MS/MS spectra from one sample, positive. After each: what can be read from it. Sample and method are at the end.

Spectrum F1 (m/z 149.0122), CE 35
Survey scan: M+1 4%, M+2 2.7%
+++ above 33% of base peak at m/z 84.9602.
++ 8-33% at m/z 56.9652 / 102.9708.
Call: Probably not a sample metabolite as such: calcium adduct ion, CaC3H9O4+. Estimated probability 0.96. RT = 9.2 min

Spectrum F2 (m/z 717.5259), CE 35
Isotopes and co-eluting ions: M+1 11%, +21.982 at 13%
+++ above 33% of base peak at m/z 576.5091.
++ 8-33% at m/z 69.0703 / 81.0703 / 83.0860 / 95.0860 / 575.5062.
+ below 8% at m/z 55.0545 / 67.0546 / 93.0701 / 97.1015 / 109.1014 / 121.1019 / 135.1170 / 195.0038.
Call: Ion formula C39H75NO8P+; adduct and structure open. The selected precursor is its M+1 isotope peak. RT = 9.2 min

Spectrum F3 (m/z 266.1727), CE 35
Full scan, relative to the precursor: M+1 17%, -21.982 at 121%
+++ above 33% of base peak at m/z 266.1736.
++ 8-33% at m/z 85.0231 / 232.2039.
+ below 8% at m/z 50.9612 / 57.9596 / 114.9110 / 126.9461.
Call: Ion formula C13H25NNaO3+; adduct and structure open. This ion alone may not settle the call. RT = 9.2 min

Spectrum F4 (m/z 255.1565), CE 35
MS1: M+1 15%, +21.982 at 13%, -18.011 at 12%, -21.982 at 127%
+++ above 33% of base peak at m/z 195.1385 [C12H19O2+ (H5NaO2 lost)] / 255.1577 [precursor].
++ 8-33% at m/z 57.0703 [C4H9+ (C8H15NaO4 lost)] / 69.0701 [C5H9+ (C7H15NaO4 lost)] / 81.0701 [C6H9+ (C6H15NaO4 lost)] / 83.0858 [C6H11+ (C6H13NaO4 lost)] / 95.0858 [C7H11+ (C5H13NaO4 lost)] / 107.0859 [C8H11+ (C4H13NaO4 lost)] / 109.1016 [C8H13+ (C4H11NaO4 lost)] / 139.0759 [C8H11O2+ (C4H13NaO2 lost)] / 149.1330 [C11H17+ (CH7NaO4 lost)] / 167.1435 [C11H19O+ (CH5NaO3 lost)].
+ below 8% at m/z 55.0544 [C4H7+] / 67.0544 [C5H7+ (C7H17NaO4 lost)] / 111.0810 [C7H11O+ (C5H13NaO3 lost)] / 125.0964 [C8H13O+ (C4H11NaO3 lost)] / 135.1173 [C10H15+ (C2H9NaO4 lost)] / 151.1486 [C11H19+ (CH5NaO4 lost)].
Call: C12H24NaO4+; most likely C12H24O4 as [M+Na]+. No structure assigned. A better scan would help confirm this. Estimated probability 0.70. RT = 9.2 min

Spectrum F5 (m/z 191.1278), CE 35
+++ above 33% of base peak at m/z 73.0288 [C3H5O2+ (C6H14O2 lost)] / 173.0968.
++ 8-33% at m/z 57.0703 [C4H9+ (C5H10O4 lost)] / 59.0495 [C3H7O+ (C6H12O3 lost)] / 105.0704 [C8H9+ (CH10O4 lost)] / 130.0783 / 145.1017.
+ below 8% at m/z 117.0703.
Call: Tentative composition C9H19O4+. This spectrum alone may not be enough to confirm it. Estimated probability 0.84. The spectrum may be mixed. RT = 9.2 min.
Structure candidates for C9H18O4 [M+H]+, most likely first: 2-(2-butoxyethoxy)ethyl formate, CCCCOCCOCCOC=O: 19%; not listed: 81%

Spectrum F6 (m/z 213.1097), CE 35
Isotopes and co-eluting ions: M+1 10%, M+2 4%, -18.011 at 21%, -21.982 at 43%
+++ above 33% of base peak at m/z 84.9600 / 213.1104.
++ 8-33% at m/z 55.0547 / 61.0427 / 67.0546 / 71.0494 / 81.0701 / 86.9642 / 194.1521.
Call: Tentative composition C9H18NaO4+. RT = 9.2 min

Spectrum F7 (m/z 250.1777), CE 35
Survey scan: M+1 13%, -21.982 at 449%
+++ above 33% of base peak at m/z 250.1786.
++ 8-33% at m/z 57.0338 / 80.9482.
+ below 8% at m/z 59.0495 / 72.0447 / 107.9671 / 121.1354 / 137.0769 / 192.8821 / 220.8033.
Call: Ion formula C13H25NNaO2+; adduct and structure open. This ion alone may not settle the call. RT = 9.3 min

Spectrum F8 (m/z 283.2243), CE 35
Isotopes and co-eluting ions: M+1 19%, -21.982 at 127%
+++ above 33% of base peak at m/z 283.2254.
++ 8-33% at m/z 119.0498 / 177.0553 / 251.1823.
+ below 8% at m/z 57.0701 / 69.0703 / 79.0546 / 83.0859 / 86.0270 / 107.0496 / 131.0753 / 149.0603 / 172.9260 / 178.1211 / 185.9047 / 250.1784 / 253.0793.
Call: Ion formula C15H32NaO3+; adduct and structure open. This ion alone may not settle the call. RT = 9.3 min

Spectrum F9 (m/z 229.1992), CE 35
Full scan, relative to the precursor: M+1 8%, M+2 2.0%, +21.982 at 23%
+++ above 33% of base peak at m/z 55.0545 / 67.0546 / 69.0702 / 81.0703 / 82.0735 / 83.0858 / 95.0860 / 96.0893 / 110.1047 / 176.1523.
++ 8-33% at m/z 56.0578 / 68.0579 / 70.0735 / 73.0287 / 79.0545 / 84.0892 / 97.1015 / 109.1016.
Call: C13H26NO2+; most likely C13H25NO2 as [M+H]+. No structure assigned. The selected precursor is its M+1 isotope peak. Estimated probability 0.80. RT = 9.3 min

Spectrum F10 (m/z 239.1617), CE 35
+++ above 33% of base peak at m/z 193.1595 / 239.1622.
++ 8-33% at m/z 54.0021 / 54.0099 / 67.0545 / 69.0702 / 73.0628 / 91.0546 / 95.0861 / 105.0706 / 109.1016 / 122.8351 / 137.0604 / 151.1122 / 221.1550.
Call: Tentative composition C12H24NaO3+. The spectrum may be mixed. RT = 9.3 min

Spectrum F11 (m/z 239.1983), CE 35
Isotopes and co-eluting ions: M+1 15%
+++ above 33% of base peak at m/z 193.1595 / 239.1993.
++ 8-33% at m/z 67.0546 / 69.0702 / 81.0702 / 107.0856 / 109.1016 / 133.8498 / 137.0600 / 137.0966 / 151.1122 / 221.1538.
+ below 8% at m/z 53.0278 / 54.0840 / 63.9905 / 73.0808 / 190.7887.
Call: No annotation. RT = 9.3 min

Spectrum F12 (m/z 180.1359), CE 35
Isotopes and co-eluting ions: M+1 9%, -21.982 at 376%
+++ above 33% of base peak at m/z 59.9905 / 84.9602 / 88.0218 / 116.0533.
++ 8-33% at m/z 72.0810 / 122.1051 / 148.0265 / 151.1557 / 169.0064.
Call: Ion formula C9H19NNaO+; adduct and structure open. This ion alone may not settle the call. Much of the strong signal is not assigned to this ion. RT = 9.3 min

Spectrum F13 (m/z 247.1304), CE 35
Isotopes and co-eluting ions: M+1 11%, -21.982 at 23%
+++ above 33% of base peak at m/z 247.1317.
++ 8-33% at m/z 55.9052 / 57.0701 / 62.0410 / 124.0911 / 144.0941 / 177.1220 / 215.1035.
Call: Tentative composition C13H20NaO3+. A better scan would help confirm this. RT = 9.3 min

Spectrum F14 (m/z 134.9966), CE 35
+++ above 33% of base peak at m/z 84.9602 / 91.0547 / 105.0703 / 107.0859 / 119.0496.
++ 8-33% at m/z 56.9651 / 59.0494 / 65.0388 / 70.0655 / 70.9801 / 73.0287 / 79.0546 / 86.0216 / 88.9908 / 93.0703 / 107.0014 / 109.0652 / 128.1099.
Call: Likely metal adduct ion. A better scan would help confirm this. Estimated probability 0.83. The spectrum may be mixed. RT = 9.3 min

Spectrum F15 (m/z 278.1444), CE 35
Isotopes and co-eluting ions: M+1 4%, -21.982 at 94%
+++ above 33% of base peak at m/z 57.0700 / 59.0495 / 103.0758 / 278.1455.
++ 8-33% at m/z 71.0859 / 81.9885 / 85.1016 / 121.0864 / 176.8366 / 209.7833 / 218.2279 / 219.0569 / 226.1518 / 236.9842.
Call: Fragments with one fitting formula: 121.0864 C5H13O3+, 103.0758 C5H11O2+, 85.1016 C6H13+, 71.0859 C5H11+, 59.0495 C3H7O+, 57.0700 C4H9+. RT = 9.3 min

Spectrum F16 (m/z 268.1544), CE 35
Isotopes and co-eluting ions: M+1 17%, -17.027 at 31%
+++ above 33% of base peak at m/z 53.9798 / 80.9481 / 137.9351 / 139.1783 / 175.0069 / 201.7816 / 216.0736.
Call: Tentative composition C14H22NO4+. Much of the strong signal is not assigned to this ion. RT = 9.3 min

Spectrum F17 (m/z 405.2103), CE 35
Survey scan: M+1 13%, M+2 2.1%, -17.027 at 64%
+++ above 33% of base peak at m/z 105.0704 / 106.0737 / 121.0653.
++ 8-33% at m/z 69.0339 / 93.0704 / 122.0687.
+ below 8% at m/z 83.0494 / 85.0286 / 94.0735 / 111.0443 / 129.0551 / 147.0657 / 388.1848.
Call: C22H30NO6+; most likely C22H26O6 as [M+NH4]+. No structure assigned. The selected precursor is its M+1 isotope peak. Estimated probability 0.91. RT = 9.3 min

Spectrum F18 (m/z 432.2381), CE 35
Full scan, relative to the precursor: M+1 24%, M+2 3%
+++ above 33% of base peak at m/z 105.0704 [C8H9+].
++ 8-33% at m/z 121.0653 [C8H9O+].
+ below 8% at m/z 69.0338 [C4H5O+] / 93.0702 / 129.0552 / 147.0655 [C6H11O4+] / 255.2537 / 267.1239 [C14H19O5+ (C10H15NO lost)] / 317.2686 / 379.6852 / 387.1801.
Call: Tentative composition C24H34NO6+. Estimated probability 0.85. RT = 9.3 min

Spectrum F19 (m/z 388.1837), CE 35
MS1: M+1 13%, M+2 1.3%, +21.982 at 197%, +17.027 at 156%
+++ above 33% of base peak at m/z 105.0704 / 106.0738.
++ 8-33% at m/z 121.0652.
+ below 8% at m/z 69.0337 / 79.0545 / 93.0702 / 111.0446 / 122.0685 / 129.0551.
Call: C22H27O6+; most likely C22H26O6 as [M+H]+. No structure assigned. The selected precursor is its M+1 isotope peak. Estimated probability 0.86. RT = 9.3 min

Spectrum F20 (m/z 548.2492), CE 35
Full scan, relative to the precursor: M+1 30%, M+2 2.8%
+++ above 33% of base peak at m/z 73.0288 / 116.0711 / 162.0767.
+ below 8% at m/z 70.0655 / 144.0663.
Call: Ranked ion formulas (unconfirmed): C28H38NO10+ (score 0.89, explains 78%). Assuming C28H38NO10+: peaks explained: 162.0767 C6H12NO4+, 73.0288 C3H5O2+. RT = 9.3 min

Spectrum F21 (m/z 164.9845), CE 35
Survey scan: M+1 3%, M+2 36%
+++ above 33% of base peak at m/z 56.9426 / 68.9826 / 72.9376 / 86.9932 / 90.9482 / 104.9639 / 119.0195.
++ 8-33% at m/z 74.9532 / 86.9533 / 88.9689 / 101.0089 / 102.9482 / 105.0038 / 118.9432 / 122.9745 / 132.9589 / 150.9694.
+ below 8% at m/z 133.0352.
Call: Likely inorganic or metal-containing ion. Estimated probability 0.80. RT = 9.4 min

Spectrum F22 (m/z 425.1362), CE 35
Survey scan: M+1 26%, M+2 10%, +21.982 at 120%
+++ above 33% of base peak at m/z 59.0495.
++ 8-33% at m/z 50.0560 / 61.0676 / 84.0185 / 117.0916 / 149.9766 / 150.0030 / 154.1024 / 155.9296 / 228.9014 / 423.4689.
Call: Ion formula C22H26KO6+; adduct and structure open. This ion alone may not settle the call. RT = 9.4 min

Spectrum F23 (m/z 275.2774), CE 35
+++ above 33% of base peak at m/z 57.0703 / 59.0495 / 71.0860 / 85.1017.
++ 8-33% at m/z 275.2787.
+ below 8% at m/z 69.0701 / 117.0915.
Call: Ion formula C16H36NO2+; adduct and structure open. The selected precursor is its M+1 isotope peak. Estimated probability 0.98. The spectrum may be mixed. RT = 9.4 min

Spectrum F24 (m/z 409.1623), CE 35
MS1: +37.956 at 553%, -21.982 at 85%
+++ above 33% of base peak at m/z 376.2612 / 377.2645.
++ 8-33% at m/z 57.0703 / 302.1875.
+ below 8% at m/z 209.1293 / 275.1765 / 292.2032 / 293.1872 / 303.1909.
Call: Ion formula C22H26NaO6+; adduct and structure open. This ion alone may not settle the call. Much of the strong signal is not assigned to this ion. RT = 9.4 min

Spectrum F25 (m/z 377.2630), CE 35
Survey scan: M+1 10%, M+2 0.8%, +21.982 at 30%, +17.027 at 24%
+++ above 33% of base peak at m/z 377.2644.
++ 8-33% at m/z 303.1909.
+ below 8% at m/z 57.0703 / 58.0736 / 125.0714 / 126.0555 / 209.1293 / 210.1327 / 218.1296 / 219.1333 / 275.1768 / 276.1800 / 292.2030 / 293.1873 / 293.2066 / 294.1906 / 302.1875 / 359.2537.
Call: Ion formula C21H34N3O3+; adduct and structure open. The selected precursor is its M+1 isotope peak. RT = 9.4 min

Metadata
Organism or sample type: Vibrio cholerae
MS platform: Thermo Fusion Orbitrap
Study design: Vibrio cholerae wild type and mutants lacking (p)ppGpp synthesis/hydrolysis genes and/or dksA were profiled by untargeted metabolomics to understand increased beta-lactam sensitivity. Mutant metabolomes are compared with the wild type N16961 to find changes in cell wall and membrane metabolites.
Sample metadata: strain: N16961 background; method: rp pos; material: bacterial cells; factor: mutanat; sample source: Bacterial origin
Study: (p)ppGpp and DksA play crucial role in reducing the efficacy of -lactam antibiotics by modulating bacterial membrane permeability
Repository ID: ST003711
